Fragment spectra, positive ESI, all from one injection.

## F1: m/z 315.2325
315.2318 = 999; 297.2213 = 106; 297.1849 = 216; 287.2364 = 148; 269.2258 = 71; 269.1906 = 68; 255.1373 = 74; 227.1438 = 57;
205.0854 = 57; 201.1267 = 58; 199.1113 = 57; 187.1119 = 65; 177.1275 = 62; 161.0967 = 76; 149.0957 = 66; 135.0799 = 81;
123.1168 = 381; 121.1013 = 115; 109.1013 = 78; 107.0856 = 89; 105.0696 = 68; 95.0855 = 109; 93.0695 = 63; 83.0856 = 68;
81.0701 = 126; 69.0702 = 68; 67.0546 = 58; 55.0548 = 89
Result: Best ion formula, uncertain: C21H31O2+. Observed at 6.7 min.
Peak assignments: m/z 55.0548 C4H7+; m/z 67.0546 C5H7+; m/z 69.0702 C5H9+; m/z 81.0701 C6H9+; m/z 83.0856 C6H11+; m/z 93.0695 C7H9+; m/z 95.0855 C7H11+; m/z 105.0696 C8H9+; m/z 107.0856 C8H11+; m/z 109.1013 C8H13+; m/z 121.1013 C9H13+ loss of C12H18O2; m/z 123.1168 C9H15+ loss of C12H16O2; m/z 135.0799 C9H11O+ loss of C12H20O; m/z 149.0957 C10H13O+ loss of C11H18O; m/z 161.0967 C11H13O+ loss of C10H18O; m/z 177.1275 C12H17O+ loss of C9H14O; m/z 187.1119 C13H15O+ loss of C8H16O; m/z 199.1113 C14H15O+ loss of C7H16O; m/z 201.1267 C14H17O+ loss of C7H14O; m/z 227.1438 C16H19O+ loss of C5H12O; m/z 269.1906 C19H25O+ loss of C2H6O; m/z 269.2258 C20H29+ loss of CH2O2; m/z 287.2364 C20H31O+ loss of CO; m/z 297.2213 C21H29O+ loss of H2O; m/z 315.2318 C21H31O2+ (precursor)

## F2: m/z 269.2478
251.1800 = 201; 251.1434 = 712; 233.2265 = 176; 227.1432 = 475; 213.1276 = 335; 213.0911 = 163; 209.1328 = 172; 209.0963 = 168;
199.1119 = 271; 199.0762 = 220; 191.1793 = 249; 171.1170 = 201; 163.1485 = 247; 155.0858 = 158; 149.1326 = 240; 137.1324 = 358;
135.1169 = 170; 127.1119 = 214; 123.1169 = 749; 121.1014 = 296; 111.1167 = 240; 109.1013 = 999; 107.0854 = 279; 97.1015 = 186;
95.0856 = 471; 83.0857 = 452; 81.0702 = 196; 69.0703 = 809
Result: Likely formula C17H32O2 ([M+H]+, ion C17H33O2+). Observed at 6.7 min.
Peak assignments: m/z 69.0703 C5H9+; m/z 81.0702 C6H9+ loss of C11H24O2; m/z 83.0857 C6H11+ loss of C11H22O2; m/z 95.0856 C7H11+ loss of C10H22O2; m/z 97.1015 C7H13+ loss of C10H20O2; m/z 107.0854 C8H11+ loss of C9H22O2; m/z 109.1013 C8H13+ loss of C9H20O2; m/z 111.1167 C8H15+ loss of C9H18O2; m/z 121.1014 C9H13+ loss of C8H20O2; m/z 123.1169 C9H15+ loss of C8H18O2; m/z 127.1119 C8H15O+ loss of C9H18O; m/z 135.1169 C10H15+ loss of C7H18O2; m/z 137.1324 C10H17+ loss of C7H16O2; m/z 191.1793 C14H23+ loss of C3H10O2; m/z 233.2265 C17H29+ loss of 2 H2O

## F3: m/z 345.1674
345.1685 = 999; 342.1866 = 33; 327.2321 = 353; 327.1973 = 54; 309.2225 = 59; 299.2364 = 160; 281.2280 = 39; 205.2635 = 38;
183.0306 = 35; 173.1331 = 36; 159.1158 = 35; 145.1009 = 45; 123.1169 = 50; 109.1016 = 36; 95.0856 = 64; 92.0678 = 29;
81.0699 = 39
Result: Best ion formula, uncertain: C18H26NaO5+. This ion alone may not settle the call. Observed at 6.7 min.

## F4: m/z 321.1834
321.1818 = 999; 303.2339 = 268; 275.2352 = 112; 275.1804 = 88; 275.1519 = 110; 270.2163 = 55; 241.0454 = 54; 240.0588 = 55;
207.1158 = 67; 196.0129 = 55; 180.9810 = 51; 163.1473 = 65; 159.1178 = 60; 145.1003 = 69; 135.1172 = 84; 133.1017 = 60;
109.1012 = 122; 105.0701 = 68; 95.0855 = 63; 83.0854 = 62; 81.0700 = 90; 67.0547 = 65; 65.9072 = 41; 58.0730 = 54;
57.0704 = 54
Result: Best ion formula, uncertain: C20H26NaO2+. This ion alone may not settle the call. Observed at 6.8 min.

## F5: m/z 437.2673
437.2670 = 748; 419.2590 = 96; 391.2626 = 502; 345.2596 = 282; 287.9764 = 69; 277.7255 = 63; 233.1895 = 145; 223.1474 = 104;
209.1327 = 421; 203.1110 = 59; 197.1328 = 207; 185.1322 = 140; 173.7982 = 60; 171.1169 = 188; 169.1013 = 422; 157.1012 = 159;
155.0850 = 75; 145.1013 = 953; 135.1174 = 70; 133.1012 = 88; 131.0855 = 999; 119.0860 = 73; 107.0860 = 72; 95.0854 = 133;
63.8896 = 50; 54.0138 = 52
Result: Precursor loses CH2O2 to 391.2626. Candidate ion formulas, none certain: C28H37O4+ (91% of fragment height); C20H41N2O6S+ (91% of fragment height). If C28H37O4+: peaks explained: 419.2590 C28H35O3+, 391.2626 C27H35O2+, 233.1895 C16H25O+, 223.1474 C17H19+, 209.1327 C16H17+, 197.1328 C15H17+, 185.1322 C14H17+, 171.1169 C13H15+, 169.1013 C13H13+, 157.1012 C12H13+, 155.0850 C12H11+, 145.1013 C11H13+, 135.1174 C10H15+, 133.1012 C10H13+, 131.0855 C10H11+, 119.0860 C9H11+, 107.0860 C8H11+, 95.0854 C7H11+. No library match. Observed at 6.8 min.

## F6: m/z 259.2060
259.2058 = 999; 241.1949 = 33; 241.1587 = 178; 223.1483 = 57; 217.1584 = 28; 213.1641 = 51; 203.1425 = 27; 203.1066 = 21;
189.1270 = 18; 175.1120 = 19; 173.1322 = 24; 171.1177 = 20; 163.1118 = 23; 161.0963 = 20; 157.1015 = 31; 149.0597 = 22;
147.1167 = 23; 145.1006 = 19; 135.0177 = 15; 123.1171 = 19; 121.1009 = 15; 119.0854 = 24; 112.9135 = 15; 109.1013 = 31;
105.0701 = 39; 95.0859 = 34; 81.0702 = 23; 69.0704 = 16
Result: Best ion formula, uncertain: C18H27O+. Observed at 6.9 min.
Peak assignments: m/z 69.0704 C5H9+ loss of C13H18O; m/z 81.0702 C6H9+ loss of C12H18O; m/z 95.0859 C7H11+ loss of C11H16O; m/z 105.0701 C8H9+ loss of C10H18O; m/z 109.1013 C8H13+ loss of C10H14O; m/z 119.0854 C9H11+ loss of C9H16O; m/z 121.1009 C9H13+ loss of C9H14O; m/z 123.1171 C9H15+ loss of C9H12O; m/z 145.1006 C11H13+ loss of C7H14O; m/z 147.1167 C11H15+ loss of C7H12O; m/z 157.1015 C12H13+ loss of C6H14O; m/z 161.0963 C11H13O+ loss of C7H14; m/z 163.1118 C11H15O+ loss of C7H12; m/z 171.1177 C13H15+ loss of C5H12O; m/z 173.1322 C13H17+ loss of C5H10O; m/z 175.1120 C12H15O+ loss of C6H12; m/z 189.1270 C13H17O+ loss of C5H10; m/z 203.1425 C14H19O+ loss of C4H8; m/z 213.1641 C16H21+ loss of C2H6O; m/z 217.1584 C15H21O+ loss of C3H6; m/z 241.1949 C18H25+ loss of H2O; m/z 259.2058 C18H27O+ (precursor)

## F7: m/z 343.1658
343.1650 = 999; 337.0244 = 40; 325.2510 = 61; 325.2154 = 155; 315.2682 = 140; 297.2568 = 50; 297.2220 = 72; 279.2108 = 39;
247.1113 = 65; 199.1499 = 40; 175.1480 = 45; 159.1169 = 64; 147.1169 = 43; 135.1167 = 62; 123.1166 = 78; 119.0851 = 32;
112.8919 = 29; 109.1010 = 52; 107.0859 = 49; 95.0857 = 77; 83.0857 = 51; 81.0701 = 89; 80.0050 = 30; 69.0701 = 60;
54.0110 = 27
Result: Fragments with one fitting formula: 159.1169 C12H15+, 147.1169 C11H15+, 135.1167 C10H15+, 123.1166 C9H15+, 119.0851 C9H11+, 109.1010 C8H13+, 107.0859 C8H11+, 95.0857 C7H11+, 83.0857 C6H11+, 81.0701 C6H9+, 69.0701 C5H9+. No confident formula. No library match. Observed at 6.9 min.

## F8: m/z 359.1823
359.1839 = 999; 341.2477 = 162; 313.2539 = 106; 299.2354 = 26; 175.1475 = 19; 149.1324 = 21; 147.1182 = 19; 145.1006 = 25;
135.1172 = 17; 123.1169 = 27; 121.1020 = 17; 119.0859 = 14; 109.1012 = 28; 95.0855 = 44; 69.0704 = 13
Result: Fragments with one fitting formula: 149.1324 C11H17+, 145.1006 C11H13+, 135.1172 C10H15+, 123.1169 C9H15+, 119.0859 C9H11+, 109.1012 C8H13+, 95.0855 C7H11+, 69.0704 C5H9+. No confident formula. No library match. Observed at 7.0 min.

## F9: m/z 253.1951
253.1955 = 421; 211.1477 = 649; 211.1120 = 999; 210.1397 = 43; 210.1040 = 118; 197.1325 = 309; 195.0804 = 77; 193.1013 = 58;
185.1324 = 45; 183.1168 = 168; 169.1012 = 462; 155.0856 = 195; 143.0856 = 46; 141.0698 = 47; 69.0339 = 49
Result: Best ion formula, uncertain: C19H25+. Observed at 7.1 min.
Peak assignments: m/z 141.0698 C11H9+ loss of C8H16; m/z 143.0856 C11H11+ loss of C8H14; m/z 155.0856 C12H11+ loss of C7H14; m/z 169.1012 C13H13+ loss of C6H12; m/z 183.1168 C14H15+ loss of C5H10; m/z 185.1324 C14H17+ loss of C5H8; m/z 197.1325 C15H17+ loss of C4H8; m/z 211.1477 C16H19+ loss of C3H6; m/z 253.1955 C19H25+ (precursor)

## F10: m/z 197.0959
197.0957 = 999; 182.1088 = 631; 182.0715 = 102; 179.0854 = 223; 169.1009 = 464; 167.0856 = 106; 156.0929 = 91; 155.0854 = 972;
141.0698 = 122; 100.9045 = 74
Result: Likely formula C14H12O ([M+H]+, ion C14H13O+). Observed at 7.1 min.
Peak assignments: m/z 141.0698 C11H9+ loss of C3H4O; m/z 155.0854 C12H11+ loss of C2H2O; m/z 167.0856 C13H11+ loss of CH2O; m/z 169.1009 C13H13+ loss of CO; m/z 179.0854 C14H11+ loss of H2O; m/z 197.0957 C14H13O+ (precursor)
Ranked candidates for C14H12O [M+H]+: 0.18 2,3a-dihydro-1H-benzo[f]azulen-3-one, O=C1CCC2=Cc3ccccc3C=CC12; 0.12 1-(1,2-dihydroacenaphthylen-5-yl)ethanone, CC(=O)c1ccc2c3c(cccc13)CC2; 0.09 3-(2-phenylethynyl)cyclohex-2-en-1-one, O=C1C=C(C#Cc2ccccc2)CCC1; 0.61 none of these

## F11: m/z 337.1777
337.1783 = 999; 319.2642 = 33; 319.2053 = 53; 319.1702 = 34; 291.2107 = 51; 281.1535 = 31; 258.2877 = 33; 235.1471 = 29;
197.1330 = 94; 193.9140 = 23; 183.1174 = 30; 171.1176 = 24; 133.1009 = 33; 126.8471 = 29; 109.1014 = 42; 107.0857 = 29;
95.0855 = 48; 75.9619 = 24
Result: Best ion formula, uncertain: C20H26NaO3+. Observed at 7.2 min.
Peak assignments: m/z 95.0855 C7H11+; m/z 107.0857 C8H11+; m/z 109.1014 C8H13+; m/z 133.1009 C10H13+; m/z 171.1176 C13H15+ loss of C7H11NaO3; m/z 183.1174 C14H15+ loss of C6H11NaO3; m/z 197.1330 C15H17+ loss of C5H9NaO3; m/z 281.1535 C19H21O2+ loss of CH5NaO; m/z 337.1783 C20H26NaO3+ (precursor)

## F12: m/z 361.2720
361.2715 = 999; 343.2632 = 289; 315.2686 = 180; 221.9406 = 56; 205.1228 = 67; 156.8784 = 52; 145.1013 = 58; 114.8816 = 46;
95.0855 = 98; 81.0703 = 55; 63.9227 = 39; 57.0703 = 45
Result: Fragments with one fitting formula: 145.1013 C11H13+, 95.0855 C7H11+, 81.0703 C6H9+, 57.0703 C4H9+. No confident formula. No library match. Observed at 7.2 min.

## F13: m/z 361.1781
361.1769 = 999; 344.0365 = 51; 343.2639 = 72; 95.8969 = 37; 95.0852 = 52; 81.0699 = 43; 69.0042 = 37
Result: The ion is C22H26NaO3+. This ion alone may not settle the call. Observed at 7.5 min.

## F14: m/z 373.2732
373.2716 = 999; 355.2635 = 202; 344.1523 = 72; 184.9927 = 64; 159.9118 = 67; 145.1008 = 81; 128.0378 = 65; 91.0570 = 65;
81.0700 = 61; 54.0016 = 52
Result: Best ion formula, uncertain: C24H37O3+. Observed at 7.5 min.

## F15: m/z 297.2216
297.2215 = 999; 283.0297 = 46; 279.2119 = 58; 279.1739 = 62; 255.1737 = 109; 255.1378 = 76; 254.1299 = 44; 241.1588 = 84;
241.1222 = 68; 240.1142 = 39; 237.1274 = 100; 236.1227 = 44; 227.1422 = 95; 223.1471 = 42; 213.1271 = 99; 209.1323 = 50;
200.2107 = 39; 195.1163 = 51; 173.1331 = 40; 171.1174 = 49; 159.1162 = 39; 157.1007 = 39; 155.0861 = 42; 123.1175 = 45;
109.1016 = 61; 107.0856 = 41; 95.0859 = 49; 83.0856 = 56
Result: Best ion formula, uncertain: C21H29O+. Observed at 7.5 min.
Peak assignments: m/z 83.0856 C6H11+; m/z 95.0859 C7H11+; m/z 107.0856 C8H11+ loss of C13H18O; m/z 109.1016 C8H13+ loss of C13H16O; m/z 123.1175 C9H15+ loss of C12H14O; m/z 155.0861 C12H11+ loss of C9H18O; m/z 157.1007 C12H13+ loss of C9H16O; m/z 159.1162 C12H15+ loss of C9H14O; m/z 171.1174 C13H15+ loss of C8H14O; m/z 173.1331 C13H17+ loss of C8H12O; m/z 195.1163 C15H15+ loss of C6H14O; m/z 209.1323 C16H17+ loss of C5H12O; m/z 213.1271 C15H17O+ loss of C6H12; m/z 223.1471 C17H19+ loss of C4H10O; m/z 227.1422 C16H19O+ loss of C5H10; m/z 241.1588 C17H21O+ loss of C4H8; m/z 255.1737 C18H23O+ loss of C3H6; m/z 297.2215 C21H29O+ (precursor)

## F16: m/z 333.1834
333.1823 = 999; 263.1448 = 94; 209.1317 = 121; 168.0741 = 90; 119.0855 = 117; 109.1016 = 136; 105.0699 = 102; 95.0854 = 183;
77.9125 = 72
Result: Best ion formula, uncertain: C21H26NaO2+. This ion alone may not settle the call. Observed at 7.7 min.
Peak assignments: m/z 95.0854 C7H11+; m/z 105.0699 C8H9+; m/z 109.1016 C8H13+; m/z 119.0855 C9H11+; m/z 209.1317 C16H17+ loss of C5H9NaO2; m/z 333.1823 C21H26NaO2+ (precursor)

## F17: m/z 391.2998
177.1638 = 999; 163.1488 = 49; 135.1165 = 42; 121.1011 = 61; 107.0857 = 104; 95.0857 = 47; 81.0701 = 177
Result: Best ion formula, uncertain: C28H39O+. This ion alone may not settle the call. Observed at 7.7 min.
Peak assignments: m/z 81.0701 C6H9+; m/z 95.0857 C7H11+; m/z 107.0857 C8H11+; m/z 121.1011 C9H13+; m/z 135.1165 C10H15+; m/z 163.1488 C12H19+; m/z 177.1638 C13H21+

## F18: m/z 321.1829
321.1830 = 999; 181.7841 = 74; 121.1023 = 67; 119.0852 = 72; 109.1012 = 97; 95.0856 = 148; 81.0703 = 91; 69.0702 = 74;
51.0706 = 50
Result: Best ion formula, uncertain: C20H26NaO2+. Observed at 7.8 min.
Peak assignments: m/z 69.0702 C5H9+; m/z 81.0703 C6H9+; m/z 95.0856 C7H11+; m/z 109.1012 C8H13+; m/z 119.0852 C9H11+; m/z 321.1830 C20H26NaO2+ (precursor)
Ranked candidates for C20H26O2 [M+Na]+: 0.24 Benzestrol, CCC(c1ccc(O)cc1)C(CC)C(C)c1ccc(O)cc1; 0.76 none of these

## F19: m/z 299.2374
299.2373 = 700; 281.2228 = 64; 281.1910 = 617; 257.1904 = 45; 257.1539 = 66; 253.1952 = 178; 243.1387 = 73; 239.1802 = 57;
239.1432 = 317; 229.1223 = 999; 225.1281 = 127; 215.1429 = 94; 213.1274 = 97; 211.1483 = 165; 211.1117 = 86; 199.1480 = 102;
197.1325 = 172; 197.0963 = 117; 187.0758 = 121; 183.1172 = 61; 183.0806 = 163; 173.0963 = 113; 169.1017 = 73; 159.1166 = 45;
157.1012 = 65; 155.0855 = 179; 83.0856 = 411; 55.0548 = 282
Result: Best ion formula, uncertain: C21H31O+. This ion alone may not settle the call. Observed at 8.0 min.

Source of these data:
Source given for the study: environmental samples
Mass spectrometer: Q Exactive
Preparation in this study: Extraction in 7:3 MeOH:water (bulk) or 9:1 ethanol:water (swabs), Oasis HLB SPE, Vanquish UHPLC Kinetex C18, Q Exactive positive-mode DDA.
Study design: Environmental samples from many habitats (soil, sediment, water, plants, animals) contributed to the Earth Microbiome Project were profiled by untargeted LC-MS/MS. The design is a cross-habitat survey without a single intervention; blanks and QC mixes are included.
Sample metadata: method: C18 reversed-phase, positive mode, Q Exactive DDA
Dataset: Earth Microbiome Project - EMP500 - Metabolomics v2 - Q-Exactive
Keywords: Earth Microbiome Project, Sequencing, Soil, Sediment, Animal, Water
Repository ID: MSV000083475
